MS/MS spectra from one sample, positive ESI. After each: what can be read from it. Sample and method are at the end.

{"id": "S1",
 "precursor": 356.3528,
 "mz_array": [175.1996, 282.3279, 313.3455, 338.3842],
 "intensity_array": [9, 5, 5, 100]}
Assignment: Ion formula C22H46NO2+; adduct and structure open. Much of the strong signal is not assigned to this ion. RT 774 s.

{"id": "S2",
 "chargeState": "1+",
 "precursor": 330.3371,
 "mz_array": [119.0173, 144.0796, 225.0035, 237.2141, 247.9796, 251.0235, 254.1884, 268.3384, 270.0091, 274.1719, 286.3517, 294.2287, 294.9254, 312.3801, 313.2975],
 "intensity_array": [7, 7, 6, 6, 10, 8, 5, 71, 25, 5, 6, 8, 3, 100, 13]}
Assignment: Tentative composition C20H44NO2+. Much of the strong signal is not assigned to this ion. RT 774 s.

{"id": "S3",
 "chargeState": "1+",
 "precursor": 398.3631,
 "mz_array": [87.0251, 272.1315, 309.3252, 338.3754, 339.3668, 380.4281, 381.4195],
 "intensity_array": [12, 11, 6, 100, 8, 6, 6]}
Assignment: Ion formula C24H48NO3+; adduct and structure open. A better scan would help confirm this. RT 780 s.

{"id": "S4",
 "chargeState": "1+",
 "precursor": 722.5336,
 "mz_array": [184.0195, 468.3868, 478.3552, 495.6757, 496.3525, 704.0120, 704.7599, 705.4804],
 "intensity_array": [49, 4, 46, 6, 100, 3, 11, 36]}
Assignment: Tentative composition C38H77NO9P+. A better scan would help confirm this. RT 789 s.

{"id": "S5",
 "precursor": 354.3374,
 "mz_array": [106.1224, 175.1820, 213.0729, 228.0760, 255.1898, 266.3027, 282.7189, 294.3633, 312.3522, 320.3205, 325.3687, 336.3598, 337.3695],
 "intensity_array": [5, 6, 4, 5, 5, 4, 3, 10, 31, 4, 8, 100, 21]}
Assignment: Tentative composition C22H44NO2+. A better scan would help confirm this. Much of the strong signal is not assigned to this ion. RT 799 s.

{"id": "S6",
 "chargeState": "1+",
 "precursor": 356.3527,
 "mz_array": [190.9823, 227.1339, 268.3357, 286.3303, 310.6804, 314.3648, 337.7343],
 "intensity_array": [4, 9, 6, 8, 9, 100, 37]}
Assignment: Ion formula C22H46NO2+; adduct and structure open. Much of the strong signal is not assigned to this ion. RT 803 s.

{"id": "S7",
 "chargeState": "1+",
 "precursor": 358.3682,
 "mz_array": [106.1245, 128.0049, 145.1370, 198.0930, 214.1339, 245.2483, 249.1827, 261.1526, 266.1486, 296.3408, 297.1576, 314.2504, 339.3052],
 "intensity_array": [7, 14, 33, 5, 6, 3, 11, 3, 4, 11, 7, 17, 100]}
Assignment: Ion formula C22H48NO2+; adduct and structure open. A better scan would help confirm this. RT 803 s.

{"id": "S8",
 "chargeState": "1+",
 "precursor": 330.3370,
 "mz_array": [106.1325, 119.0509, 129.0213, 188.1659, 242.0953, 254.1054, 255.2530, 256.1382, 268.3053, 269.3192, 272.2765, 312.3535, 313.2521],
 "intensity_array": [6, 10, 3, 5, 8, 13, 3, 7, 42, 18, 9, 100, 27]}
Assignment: Tentative composition C20H44NO2+. Much of the strong signal is not assigned to this ion. RT 804 s.

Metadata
Source: Homo sapiens
Acquired on: LTQ Orbitrap Velos
This injection: strain: HEK293T; treatment: viral protein NSP10 plasmid; time: 48 h; material: cells
Data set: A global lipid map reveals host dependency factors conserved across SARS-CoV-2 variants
